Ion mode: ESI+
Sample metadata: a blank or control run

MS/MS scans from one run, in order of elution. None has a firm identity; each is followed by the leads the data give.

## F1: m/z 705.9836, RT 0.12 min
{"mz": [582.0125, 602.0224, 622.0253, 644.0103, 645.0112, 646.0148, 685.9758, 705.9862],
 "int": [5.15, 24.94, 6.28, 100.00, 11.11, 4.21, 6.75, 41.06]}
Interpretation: Unassigned.

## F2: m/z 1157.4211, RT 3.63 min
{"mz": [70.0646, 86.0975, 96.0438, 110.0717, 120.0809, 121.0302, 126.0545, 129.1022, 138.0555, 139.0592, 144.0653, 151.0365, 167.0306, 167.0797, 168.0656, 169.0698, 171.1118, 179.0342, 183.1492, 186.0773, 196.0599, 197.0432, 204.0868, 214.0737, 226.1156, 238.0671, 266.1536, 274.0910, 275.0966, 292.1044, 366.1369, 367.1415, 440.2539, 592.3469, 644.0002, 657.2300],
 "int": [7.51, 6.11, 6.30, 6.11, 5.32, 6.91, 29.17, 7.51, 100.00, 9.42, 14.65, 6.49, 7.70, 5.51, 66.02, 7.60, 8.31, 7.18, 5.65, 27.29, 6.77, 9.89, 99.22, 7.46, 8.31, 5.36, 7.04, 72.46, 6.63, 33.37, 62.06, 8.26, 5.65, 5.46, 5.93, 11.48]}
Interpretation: Fragments with one fitting formula: 168.0656 C8H10NO3+, 144.0653 C6H10NO3+, 138.0555 C7H8NO2+, 129.1022 C6H13N2O+, 120.0809 C8H10N+, 110.0717 C5H8N3+, 70.0646 C4H8N+.

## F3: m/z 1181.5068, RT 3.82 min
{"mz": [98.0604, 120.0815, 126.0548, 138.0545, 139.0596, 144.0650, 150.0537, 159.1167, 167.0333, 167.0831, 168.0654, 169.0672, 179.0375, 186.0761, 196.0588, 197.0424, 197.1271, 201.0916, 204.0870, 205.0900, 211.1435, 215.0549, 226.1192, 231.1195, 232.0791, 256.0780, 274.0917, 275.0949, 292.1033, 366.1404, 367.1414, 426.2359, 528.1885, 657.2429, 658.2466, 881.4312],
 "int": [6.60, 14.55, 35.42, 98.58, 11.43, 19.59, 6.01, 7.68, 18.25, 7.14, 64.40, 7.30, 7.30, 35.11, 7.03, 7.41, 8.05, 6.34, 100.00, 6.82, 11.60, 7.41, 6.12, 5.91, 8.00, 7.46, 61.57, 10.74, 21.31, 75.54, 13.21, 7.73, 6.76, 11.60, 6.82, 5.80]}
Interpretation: Fragments with one fitting formula: 159.1167 C12H15+, 144.0650 C6H10NO3+, 120.0815 C8H10N+, 98.0604 C5H8NO+.
